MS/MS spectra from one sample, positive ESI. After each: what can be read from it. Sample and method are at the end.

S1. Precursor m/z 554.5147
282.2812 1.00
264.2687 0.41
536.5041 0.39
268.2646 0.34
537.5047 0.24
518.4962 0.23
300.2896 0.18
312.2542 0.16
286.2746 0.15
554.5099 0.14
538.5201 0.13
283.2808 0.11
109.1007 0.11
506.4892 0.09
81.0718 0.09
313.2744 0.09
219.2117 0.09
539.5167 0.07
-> Tentative composition C34H68NO4+. A better scan would help confirm this. RT 8.3 min.

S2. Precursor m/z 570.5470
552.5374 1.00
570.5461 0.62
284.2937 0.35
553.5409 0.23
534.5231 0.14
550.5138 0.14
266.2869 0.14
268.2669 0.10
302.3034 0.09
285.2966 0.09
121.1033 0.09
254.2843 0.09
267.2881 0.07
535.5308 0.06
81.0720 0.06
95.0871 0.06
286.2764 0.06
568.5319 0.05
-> The ion is C35H72NO4+. A better scan would help confirm this. RT 8.3 min.

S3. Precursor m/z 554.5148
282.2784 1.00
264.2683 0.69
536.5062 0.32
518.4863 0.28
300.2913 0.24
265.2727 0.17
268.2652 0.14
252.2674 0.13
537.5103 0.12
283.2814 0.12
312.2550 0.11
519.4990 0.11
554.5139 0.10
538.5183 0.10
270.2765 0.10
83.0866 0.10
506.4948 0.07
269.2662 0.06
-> C34H68NO4+; most likely C34H67NO4 as [M+H]+. No structure assigned. (p = 0.89). RT 8.4 min.
Peaks:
  554.5139 C34H68NO4+ precursor
  506.4948 C33H64NO2+ loss of CH4O2
  282.2784 C18H36NO+
  264.2683 C18H34N+
  252.2674 C17H34N+

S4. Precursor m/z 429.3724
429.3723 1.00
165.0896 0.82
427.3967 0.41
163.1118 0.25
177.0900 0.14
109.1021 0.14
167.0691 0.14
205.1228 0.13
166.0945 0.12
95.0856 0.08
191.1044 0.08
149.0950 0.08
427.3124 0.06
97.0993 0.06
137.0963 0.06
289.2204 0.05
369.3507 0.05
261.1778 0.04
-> The ion is C29H49O2+. RT 8.4 min.

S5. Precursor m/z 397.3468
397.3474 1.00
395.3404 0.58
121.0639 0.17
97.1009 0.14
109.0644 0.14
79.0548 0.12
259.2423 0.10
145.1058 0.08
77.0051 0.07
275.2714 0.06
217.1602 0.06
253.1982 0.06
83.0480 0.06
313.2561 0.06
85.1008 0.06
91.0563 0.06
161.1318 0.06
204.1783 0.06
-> The ion is C28H45O+. A better scan would help confirm this. RT 8.4 min.

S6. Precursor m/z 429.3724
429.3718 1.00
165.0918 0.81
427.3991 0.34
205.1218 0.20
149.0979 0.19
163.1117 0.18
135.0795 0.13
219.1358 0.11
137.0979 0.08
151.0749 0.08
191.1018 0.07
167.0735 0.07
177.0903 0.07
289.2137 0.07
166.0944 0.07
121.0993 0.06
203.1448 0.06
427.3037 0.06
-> The ion is C29H49O2+. RT 8.4 min.

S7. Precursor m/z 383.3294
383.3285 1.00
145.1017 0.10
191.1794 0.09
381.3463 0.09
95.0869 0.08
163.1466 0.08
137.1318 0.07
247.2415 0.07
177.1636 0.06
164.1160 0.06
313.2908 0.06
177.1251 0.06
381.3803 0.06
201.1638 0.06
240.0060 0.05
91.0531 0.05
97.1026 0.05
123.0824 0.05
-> Tentative composition C27H43O+. RT 8.4 min.

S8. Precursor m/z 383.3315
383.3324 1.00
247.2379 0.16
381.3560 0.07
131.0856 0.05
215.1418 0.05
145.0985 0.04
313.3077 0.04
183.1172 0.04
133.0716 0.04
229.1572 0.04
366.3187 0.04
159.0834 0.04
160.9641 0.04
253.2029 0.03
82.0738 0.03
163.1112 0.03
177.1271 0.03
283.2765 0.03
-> Tentative composition C27H43O+. A better scan would help confirm this. RT 8.4 min.

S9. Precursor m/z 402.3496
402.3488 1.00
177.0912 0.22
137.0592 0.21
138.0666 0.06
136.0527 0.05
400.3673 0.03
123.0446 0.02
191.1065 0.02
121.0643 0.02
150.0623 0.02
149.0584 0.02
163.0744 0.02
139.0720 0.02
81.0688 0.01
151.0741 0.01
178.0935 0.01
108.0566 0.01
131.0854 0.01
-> Fragments with one fitting formula: 131.0854 C10H11+, 123.0446 C7H7O2+. RT 8.5 min.

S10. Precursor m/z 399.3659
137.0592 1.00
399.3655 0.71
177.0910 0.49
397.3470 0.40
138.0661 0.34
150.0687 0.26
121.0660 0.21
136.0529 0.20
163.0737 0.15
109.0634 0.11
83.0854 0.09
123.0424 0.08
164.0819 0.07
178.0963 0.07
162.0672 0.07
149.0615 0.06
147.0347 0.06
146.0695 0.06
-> Fragments with one fitting formula: 83.0854 C6H11+. RT 8.5 min.

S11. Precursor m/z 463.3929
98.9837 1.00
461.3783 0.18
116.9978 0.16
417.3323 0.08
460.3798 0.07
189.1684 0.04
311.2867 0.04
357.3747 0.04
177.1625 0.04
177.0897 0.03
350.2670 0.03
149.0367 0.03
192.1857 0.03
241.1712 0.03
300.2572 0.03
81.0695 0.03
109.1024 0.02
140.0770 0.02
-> Tentative composition C26H56O4P+. A better scan would help confirm this. (p = 0.58). RT 8.5 min.
Peaks:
  98.9837 H4O4P+

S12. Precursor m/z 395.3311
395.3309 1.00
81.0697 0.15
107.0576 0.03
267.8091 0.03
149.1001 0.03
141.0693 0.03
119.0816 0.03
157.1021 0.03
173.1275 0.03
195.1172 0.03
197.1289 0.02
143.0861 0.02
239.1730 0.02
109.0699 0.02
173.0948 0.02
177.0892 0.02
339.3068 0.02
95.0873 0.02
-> Tentative composition C28H43O+. A better scan would help confirm this. RT 8.5 min.

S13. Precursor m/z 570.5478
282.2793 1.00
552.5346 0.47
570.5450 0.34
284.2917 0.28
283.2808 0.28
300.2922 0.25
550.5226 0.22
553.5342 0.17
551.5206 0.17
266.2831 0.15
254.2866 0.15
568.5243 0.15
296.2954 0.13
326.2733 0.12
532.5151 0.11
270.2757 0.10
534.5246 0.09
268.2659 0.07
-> The ion is C35H72NO4+. A better scan would help confirm this. RT 8.5 min.

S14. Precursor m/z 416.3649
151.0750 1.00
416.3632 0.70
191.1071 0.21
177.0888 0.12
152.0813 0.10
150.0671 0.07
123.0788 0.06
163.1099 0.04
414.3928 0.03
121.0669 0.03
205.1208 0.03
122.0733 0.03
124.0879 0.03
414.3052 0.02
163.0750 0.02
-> Formula candidates: C24H51NO2P+ (score 0.13, explains 49%). RT 8.6 min.

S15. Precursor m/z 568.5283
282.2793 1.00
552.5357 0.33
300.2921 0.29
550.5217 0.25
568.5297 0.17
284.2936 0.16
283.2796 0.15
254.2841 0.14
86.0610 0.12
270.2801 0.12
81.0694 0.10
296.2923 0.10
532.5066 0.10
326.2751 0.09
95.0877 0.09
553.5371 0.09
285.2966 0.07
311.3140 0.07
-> C35H70NO4+; most likely C35H69NO4 as [M+H]+. No structure assigned. (p = 0.87). RT 8.6 min.
Peaks:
  568.5297 C35H70NO4+ precursor
  532.5066 C35H66NO2+ loss of 2 H2O
  284.2936 C18H38NO+
  282.2793 C18H36NO+
  270.2801 C17H36NO+
  254.2841 C17H36N+
  81.0694 C6H9+

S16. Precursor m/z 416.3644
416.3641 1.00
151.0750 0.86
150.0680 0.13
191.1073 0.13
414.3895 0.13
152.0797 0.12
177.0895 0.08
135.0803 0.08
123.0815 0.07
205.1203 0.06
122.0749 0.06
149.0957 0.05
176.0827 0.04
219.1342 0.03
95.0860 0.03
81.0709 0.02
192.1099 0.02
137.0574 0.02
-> Fragments with one fitting formula: 135.0803 C9H11O+. Formula candidates: C24H51NO2P+ (score 0.12, explains 50%). RT 8.6 min.

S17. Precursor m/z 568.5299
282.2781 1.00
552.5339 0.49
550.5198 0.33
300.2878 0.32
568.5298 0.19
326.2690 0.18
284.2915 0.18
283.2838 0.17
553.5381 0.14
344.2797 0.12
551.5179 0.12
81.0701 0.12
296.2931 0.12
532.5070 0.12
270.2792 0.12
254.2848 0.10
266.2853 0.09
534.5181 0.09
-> C35H70NO4+; most likely C35H69NO4 as [M+H]+. No structure assigned. (p = 0.87). RT 8.6 min.
Peaks:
  568.5298 C35H70NO4+ precursor
  550.5198 C35H68NO3+ loss of H2O
  532.5070 C35H66NO2+ loss of 2 H2O
  344.2797 C19H38NO4+
  326.2690 C19H36NO3+
  300.2878 C18H38NO2+
  296.2931 C19H38NO+
  282.2781 C18H36NO+
  270.2792 C17H36NO+
  254.2848 C17H36N+
  81.0701 C6H9+

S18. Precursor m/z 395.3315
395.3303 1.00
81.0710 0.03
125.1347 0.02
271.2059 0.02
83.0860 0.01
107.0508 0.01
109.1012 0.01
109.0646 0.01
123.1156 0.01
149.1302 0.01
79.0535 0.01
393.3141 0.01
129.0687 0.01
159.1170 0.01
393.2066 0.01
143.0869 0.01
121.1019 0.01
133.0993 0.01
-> Tentative composition C28H43O+. A better scan would help confirm this. RT 8.6 min.

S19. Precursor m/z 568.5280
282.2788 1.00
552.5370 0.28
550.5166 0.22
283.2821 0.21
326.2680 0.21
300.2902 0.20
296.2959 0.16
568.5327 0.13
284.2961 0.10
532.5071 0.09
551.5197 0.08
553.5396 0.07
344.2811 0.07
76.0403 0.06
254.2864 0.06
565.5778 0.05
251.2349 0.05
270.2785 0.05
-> C35H70NO4+; most likely C35H69NO4 as [M+H]+. No structure assigned. (p = 0.88). RT 8.6 min.
Peaks:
  568.5327 C35H70NO4+ precursor
  550.5166 C35H68NO3+ loss of H2O
  532.5071 C35H66NO2+ loss of 2 H2O
  326.2680 C19H36NO3+
  300.2902 C18H38NO2+
  296.2959 C19H38NO+
  282.2788 C18H36NO+
  270.2785 C17H36NO+

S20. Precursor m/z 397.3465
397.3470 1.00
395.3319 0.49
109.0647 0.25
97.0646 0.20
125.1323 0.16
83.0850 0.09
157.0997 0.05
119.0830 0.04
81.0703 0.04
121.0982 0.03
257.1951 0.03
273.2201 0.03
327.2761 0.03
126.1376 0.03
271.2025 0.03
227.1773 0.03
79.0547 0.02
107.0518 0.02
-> C28H45O+; most likely C28H44O as [M+H]+. No structure assigned. Likely class: Steroids and steroid derivatives. (p = 0.93). RT 8.6 min.
Ranked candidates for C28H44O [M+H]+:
  CC(C)C(C)C=CC(C)C1CCC2C3CCC4=CC(=O)CCC4(C)C3CCC12C, p=0.45
  CCC(C=CCC1CCC2C3CCC4=CC(=O)CCC4(C)C3CCC12C)C(C)C, p=0.07
  C=CC(C)CCCC(C)C1CCC2C3CCC4=CC(=O)CCC4(C)C3CCC12C, p=0.05
  none of these, p=0.43
Peaks:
  397.3470 C28H45O+ precursor
  273.2201 C19H29O+
  125.1323 C9H17+
  109.0647 C7H9O+
  97.0646 C6H9O+
  83.0850 C6H11+
  81.0703 C6H9+
  79.0547 C6H7+

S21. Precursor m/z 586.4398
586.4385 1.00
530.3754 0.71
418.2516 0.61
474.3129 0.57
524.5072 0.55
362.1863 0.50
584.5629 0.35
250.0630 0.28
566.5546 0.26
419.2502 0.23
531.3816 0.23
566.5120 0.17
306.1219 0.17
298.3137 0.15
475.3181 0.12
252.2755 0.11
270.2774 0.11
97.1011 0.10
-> C36H61NO3P+; most likely C36H60NO3P as [M+H]+. No structure assigned. (p = 0.70). RT 8.6 min.
Peaks:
  586.4385 C36H61NO3P+ precursor
  530.3754 C32H53NO3P+ loss of C4H8
  474.3129 C28H45NO3P+
  418.2516 C24H37NO3P+
  362.1863 C20H29NO3P+
  250.0630 C12H13NO3P+
  97.1011 C7H13+

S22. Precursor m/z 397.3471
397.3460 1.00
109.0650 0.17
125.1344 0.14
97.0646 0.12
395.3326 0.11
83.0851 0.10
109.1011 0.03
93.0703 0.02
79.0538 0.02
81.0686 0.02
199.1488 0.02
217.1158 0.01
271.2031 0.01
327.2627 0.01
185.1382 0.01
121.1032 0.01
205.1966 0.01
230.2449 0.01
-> C28H45O+; most likely C28H44O as [M+H]+. No structure assigned. A better scan would help confirm this. (p = 0.91). RT 8.6 min.
Ranked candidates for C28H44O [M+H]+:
  CC(C)C(C)C=CC(C)C1CCC2C3CCC4=CC(=O)CCC4(C)C3CCC12C, p=0.41
  CCC(C=CCC1CCC2C3CCC4=CC(=O)CCC4(C)C3CCC12C)C(C)C, p=0.06
  CC(C)=CCCC(C)(C)C1CCC2C3CCC4=CC(=O)CCC4(C)C3CCC21C, p=0.03
  none of these, p=0.50
Peaks:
  397.3460 C28H45O+ precursor
  199.1488 C15H19+
  109.1011 C8H13+
  109.0650 C7H9O+
  97.0646 C6H9O+
  93.0703 C7H9+
  83.0851 C6H11+
  79.0538 C6H7+

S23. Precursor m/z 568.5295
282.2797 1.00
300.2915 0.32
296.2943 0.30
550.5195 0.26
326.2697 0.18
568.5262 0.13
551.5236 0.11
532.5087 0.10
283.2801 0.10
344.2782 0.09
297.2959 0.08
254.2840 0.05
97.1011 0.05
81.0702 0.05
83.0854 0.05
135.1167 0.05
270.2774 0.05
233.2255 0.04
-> C35H70NO4+; most likely C35H69NO4 as [M+H]+. No structure assigned. (p = 0.88). RT 8.6 min.
Peaks:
  568.5262 C35H70NO4+ precursor
  550.5195 C35H68NO3+ loss of H2O
  532.5087 C35H66NO2+ loss of 2 H2O
  344.2782 C19H38NO4+
  326.2697 C19H36NO3+
  296.2943 C19H38NO+
  282.2797 C18H36NO+
  270.2774 C17H36NO+
  254.2840 C17H36N+
  233.2255 C17H29+
  135.1167 C10H15+
  97.1011 C7H13+
  83.0854 C6H11+
  81.0702 C6H9+

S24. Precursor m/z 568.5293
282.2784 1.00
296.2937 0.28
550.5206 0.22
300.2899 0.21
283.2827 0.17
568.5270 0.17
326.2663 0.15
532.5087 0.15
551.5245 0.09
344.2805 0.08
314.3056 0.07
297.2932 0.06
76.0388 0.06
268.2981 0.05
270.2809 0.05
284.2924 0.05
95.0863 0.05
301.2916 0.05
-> C35H70NO4+; most likely C35H69NO4 as [M+H]+. No structure assigned. (p = 0.88). RT 8.6 min.
Peaks:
  568.5270 C35H70NO4+ precursor
  550.5206 C35H68NO3+ loss of H2O
  532.5087 C35H66NO2+ loss of 2 H2O
  344.2805 C19H38NO4+
  314.3056 C19H40NO2+
  300.2899 C18H38NO2+
  296.2937 C19H38NO+
  282.2784 C18H36NO+
  268.2981 C18H38N+
  95.0863 C7H11+
  76.0388 C2H6NO2+

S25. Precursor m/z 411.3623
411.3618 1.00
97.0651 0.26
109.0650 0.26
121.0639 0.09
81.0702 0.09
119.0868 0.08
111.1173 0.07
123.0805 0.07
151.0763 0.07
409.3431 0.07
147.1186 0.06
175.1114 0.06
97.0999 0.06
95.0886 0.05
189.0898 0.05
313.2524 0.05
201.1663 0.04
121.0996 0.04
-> Tentative composition C29H47O+. A better scan would help confirm this. (p = 0.81). RT 8.7 min.
Ranked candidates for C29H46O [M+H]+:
  Stigmasta-4,22-dien-3-one, CCC(C=CC(C)C1CCC2C3CCC4=CC(=O)CCC4(C)C3CCC12C)C(C)C, p=0.05
  C=C(CCC(C)C1CCC2C3CCC4=CC(=O)CCC4(C)C3CCC12C)C(C)(C)C, p=0.04
  CC(C)=C(C)CCC(C)C1CCC2C3C(C)CC4=CC(=O)CCC4(C)C3CCC12C, p=0.03
  none of these, p=0.88
Peaks:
  411.3618 C29H47O+ precursor
  313.2524 C22H33O+ loss of C7H14
  175.1114 C12H15O+
  123.0805 C8H11O+
  121.0639 C8H9O+
  111.1173 C8H15+
  109.0650 C7H9O+
  97.0651 C6H9O+
  81.0702 C6H9+

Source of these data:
Organism or sample type: Homo sapiens
Instrument: maXis
Material: feces (swab extract)
Extract: 90% ethanol
Project: AMG 500 09202016
